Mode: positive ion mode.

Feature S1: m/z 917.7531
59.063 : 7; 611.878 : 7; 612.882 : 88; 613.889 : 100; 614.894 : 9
Composition C58H102NaO6+; not identified further. Another ion of the same compound would help confirm this. Eluted at 629 s.

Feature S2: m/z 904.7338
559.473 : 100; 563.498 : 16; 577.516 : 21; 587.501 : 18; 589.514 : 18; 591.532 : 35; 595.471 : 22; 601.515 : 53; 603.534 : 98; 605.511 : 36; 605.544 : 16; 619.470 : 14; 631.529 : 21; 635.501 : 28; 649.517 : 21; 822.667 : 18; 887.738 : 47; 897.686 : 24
Tentative composition C58H98NO6+. Eluted at 594 s.
Assigned peaks: m/z 559.473 C36H63O4+; m/z 595.471 C39H63O4+; m/z 603.534 C39H71O4+; m/z 605.544 C38H71NO4+•; m/z 619.470 C41H63O4+; m/z 631.529 C40H71O5+; m/z 635.501 C42H67O4+; m/z 649.517 C43H69O4+; m/z 822.667 C52H88NO6+ (C6H10 lost); m/z 887.738 C58H97NO5+•

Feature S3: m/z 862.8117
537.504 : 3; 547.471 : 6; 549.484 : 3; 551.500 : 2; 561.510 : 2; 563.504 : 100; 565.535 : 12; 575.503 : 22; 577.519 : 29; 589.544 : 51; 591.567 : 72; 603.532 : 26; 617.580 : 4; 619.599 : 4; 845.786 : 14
Tentative composition C55H108NO5+. Eluted at 662 s.
Assigned peaks: m/z 563.504 C36H67O4+; m/z 577.519 C37H69O4+; m/z 589.544 C38H71NO3+•

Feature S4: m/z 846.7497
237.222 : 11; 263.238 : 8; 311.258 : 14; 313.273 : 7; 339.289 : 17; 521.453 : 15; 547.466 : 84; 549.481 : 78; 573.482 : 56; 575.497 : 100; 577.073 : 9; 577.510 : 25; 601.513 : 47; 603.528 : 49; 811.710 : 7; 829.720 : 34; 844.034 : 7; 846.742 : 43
Composition C53H100NO6+; not identified further. Eluted at 613 s.

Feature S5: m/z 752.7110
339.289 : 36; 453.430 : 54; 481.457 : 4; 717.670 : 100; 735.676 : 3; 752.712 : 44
Composition C47H94NO5+; not identified further. Eluted at 600 s.

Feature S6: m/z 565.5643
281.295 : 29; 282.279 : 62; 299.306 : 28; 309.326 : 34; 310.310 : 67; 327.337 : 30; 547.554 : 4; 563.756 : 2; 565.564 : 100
[M+H]+ of C36H72N2O2; probably N-[2-(hexadecanoylamino)ethyl]octadecanamide, CCCCCCCCCCCCCCCCCC(=O)NCCNC(=O)CCCCCCCCCCCCCCC or a near isomer. Eluted at 633 s.
Possible structures for C36H72N2O2 [M+H]+ (probability): N-[2-(hexadecanoylamino)ethyl]octadecanamide, CCCCCCCCCCCCCCCCCC(=O)NCCNC(=O)CCCCCCCCCCCCCCC: 0.73; something else: 0.27
Assigned peaks: m/z 281.295 C18H37N2+; m/z 282.279 C18H36NO+; m/z 299.306 C18H39N2O+; m/z 309.326 C20H41N2+; m/z 310.310 C20H40NO+; m/z 327.337 C20H43N2O+; m/z 565.564 precursor

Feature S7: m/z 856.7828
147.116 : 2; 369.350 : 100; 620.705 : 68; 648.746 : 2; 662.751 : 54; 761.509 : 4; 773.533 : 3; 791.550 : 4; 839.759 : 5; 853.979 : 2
Tentative composition C59H102NO2+. Eluted at 734 s.
Assigned peaks: m/z 369.350 C27H45+; m/z 620.705 C43H90N+

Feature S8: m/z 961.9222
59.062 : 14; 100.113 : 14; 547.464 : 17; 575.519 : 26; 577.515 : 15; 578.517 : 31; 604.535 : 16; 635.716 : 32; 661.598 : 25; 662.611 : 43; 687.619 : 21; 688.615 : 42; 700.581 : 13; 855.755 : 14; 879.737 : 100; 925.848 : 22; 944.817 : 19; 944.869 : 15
Tentative composition C61H121N2O5+. Another ion of the same compound would help confirm this. Eluted at 711 s.

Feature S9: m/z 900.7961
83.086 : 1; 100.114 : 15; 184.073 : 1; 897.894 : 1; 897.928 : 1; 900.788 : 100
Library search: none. No formula scored well. Low-mass fragments fit 100.114 C6H14N+, 83.086 C6H11+. Eluted at 599 s.

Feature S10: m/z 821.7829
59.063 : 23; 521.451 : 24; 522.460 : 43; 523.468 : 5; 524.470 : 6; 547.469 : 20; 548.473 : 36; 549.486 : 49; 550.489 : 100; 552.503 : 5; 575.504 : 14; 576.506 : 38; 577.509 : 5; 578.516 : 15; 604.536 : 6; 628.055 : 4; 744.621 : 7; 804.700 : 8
Tentative composition C55H101N2O2+. Another ion of the same compound would help confirm this. Eluted at 749 s.

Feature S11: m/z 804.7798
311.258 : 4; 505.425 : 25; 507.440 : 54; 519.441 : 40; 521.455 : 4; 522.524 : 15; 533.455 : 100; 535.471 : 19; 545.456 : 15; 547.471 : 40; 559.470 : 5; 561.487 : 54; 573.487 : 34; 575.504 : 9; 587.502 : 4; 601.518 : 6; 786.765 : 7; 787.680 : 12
Tentative composition C52H102NO4+. Much of the strong signal is not assigned to this ion. Eluted at 585 s.

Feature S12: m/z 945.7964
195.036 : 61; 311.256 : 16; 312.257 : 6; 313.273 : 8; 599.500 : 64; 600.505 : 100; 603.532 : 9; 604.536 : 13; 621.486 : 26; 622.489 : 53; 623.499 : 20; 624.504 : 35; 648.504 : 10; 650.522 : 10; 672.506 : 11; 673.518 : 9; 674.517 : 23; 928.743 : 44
Tentative composition C54H110N2O8P+. Eluted at 604 s.

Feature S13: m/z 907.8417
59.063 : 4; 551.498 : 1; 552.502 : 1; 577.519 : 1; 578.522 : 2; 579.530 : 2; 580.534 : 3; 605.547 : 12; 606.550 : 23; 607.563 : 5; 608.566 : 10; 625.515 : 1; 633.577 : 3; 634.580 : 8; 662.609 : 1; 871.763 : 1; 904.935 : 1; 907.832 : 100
Tentative composition C57H112NO6+. The selected precursor is its M+1 isotope peak. Eluted at 690 s.

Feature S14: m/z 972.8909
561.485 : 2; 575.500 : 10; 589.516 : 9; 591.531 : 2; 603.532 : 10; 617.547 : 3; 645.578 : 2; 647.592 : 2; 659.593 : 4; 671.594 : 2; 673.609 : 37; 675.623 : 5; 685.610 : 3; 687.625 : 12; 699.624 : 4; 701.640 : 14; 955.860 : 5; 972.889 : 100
Tentative composition C62H116NO6+. The selected precursor is its M+2 isotope peak. Eluted at 674 s.

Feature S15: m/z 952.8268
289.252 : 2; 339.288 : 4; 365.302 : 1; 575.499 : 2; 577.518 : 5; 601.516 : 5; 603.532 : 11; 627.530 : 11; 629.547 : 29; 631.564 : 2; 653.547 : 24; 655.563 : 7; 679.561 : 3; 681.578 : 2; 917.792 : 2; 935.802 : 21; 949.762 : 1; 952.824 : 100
Tentative composition C61H108NO6+. The selected precursor is its M+2 isotope peak. Eluted at 637 s.

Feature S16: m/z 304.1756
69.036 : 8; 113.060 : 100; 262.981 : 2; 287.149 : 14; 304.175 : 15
[M+NH4]+ of C14H22O6; a weak lead is C=C(C)C(=O)OCCOCCOCCOC(=O)C(=C)C or something close to it. Eluted at 745 s.
Possible structures for C14H22O6 [M+NH4]+ (probability): C=C(C)C(=O)OCCOCCOCCOC(=O)C(=C)C: 0.47; something else: 0.53
Assigned peaks: m/z 113.060 C6H9O2+; m/z 287.149 C14H23O6+ (NH3 lost); m/z 304.175 precursor

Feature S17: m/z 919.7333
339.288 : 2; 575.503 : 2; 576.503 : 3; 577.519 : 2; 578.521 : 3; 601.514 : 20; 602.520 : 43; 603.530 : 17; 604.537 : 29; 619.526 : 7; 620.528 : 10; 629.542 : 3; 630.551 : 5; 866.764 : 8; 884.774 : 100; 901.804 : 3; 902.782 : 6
Composition C57H100NaO7+; not identified further. Another ion of the same compound would help confirm this. Eluted at 574 s.

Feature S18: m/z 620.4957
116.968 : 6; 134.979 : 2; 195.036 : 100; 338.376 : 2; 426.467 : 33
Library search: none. Formula candidates: C34H71NO6P+ (score 0.10, explains 69%). Eluted at 574 s.

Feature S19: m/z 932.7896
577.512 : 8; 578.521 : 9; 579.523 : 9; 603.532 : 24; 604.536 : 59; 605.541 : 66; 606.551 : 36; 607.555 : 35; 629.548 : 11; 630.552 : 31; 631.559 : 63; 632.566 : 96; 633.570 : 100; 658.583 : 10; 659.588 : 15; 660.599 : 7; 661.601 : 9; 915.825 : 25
Tentative composition C55H107NNaO8+. Another ion of the same compound would help confirm this. Eluted at 654 s.
Assigned peaks: m/z 603.532 C37H72NaO4+; m/z 604.536 C38H70NO4+; m/z 606.551 C38H72NO4+; m/z 629.548 C39H74NaO4+; m/z 632.566 C40H74NO4+; m/z 633.570 C37H77O7+; m/z 659.588 C39H79O7+; m/z 660.599 C42H78NO4+; m/z 661.601 C39H81O7+

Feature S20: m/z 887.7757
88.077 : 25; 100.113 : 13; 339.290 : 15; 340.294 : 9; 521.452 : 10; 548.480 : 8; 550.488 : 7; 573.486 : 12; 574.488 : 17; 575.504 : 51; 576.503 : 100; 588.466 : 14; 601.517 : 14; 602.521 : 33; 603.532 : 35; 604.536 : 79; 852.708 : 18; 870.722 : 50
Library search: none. No formula scored well. Low-mass fragments fit 100.113 C6H14N+, 88.077 C4H10NO+. Eluted at 586 s.

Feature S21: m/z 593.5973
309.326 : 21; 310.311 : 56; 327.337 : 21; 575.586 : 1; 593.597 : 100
[M+H]+ of C38H76N2O2; a weak lead is CCCCCCCCCCCCCCCCCC(=O)NCCNC(=O)CCCCCCCCCCCCCCCCC or something close to it. Likely class: Fatty Acyls. Eluted at 638 s.
Possible structures for C38H76N2O2 [M+H]+ (probability): CCCCCCCCCCCCCCCCCC(=O)NCCNC(=O)CCCCCCCCCCCCCCCCC: 0.44; something else: 0.56
Assigned peaks: m/z 309.326 C20H41N2+; m/z 310.311 C20H40NO+; m/z 327.337 C20H43N2O+; m/z 593.597 precursor

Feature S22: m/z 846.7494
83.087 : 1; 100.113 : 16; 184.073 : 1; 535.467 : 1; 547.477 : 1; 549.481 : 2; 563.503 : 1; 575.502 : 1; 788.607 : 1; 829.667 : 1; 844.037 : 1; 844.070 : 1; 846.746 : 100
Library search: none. No formula scored well. Low-mass fragments fit 100.113 C6H14N+, 83.087 C6H11+. Eluted at 578 s.

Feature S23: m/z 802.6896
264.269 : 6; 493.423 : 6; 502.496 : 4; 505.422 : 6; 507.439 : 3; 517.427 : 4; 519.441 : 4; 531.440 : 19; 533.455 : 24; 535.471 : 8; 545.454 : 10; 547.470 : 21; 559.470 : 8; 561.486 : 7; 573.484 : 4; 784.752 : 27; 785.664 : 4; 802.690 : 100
Composition C50H92NO6+; not identified further. Eluted at 583 s.
Assigned peaks: m/z 264.269 C18H34N+; m/z 493.423 C31H57O4+; m/z 502.496 C34H64NO+; m/z 517.427 C33H57O4+; m/z 519.441 C33H59O4+; m/z 531.440 C34H59O4+; m/z 533.455 C34H61O4+; m/z 535.471 C34H63O4+; m/z 547.470 C35H63O4+; m/z 561.486 C36H65O4+; m/z 785.664 C50H89O6+ (NH3 lost); m/z 802.690 precursor

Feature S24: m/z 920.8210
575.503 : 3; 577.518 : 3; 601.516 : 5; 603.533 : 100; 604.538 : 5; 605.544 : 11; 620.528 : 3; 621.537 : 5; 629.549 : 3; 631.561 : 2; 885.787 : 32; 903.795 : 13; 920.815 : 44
Tentative composition C57H110NO7+. Eluted at 581 s.
Assigned peaks: m/z 603.533 C39H71O4+; m/z 605.544 C38H71NO4+•; m/z 885.787 C57H105O6+ (H2O + NH3 lost)

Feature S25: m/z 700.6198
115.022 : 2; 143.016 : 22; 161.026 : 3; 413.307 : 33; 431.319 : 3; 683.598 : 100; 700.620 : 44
[M+NH4]+ of C42H82O4S; a weak lead is octadecyl 3-(3-octadecoxy-3-oxopropyl)sulfanylpropanoate, CCCCCCCCCCCCCCCCCCOC(=O)CCSCCC(=O)OCCCCCCCCCCCCCCCCCC or something close to it. Eluted at 602 s.
Possible structures for C42H82O4S [M+NH4]+ (probability): octadecyl 3-(3-octadecoxy-3-oxopropyl)sulfanylpropanoate, CCCCCCCCCCCCCCCCCCOC(=O)CCSCCC(=O)OCCCCCCCCCCCCCCCCCC: 0.52; CC(C)CCCCCCCCCCCCCCCOC(=O)CCSCCC(=O)OCCCCCCCCCCCCCCCC(C)C: 0.11; something else: 0.37
Assigned peaks: m/z 143.016 C6H7O2S+; m/z 683.598 C42H83O4S+ (NH3 lost)

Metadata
Species: Homo sapiens
Strain: Huh-7
Method: positive mode QTOF
Material: cultured liver cells
Dataset: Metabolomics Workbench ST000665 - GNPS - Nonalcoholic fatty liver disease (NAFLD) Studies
Keywords: Metabolomics Workbench, ST000665, MS analysis
Accession: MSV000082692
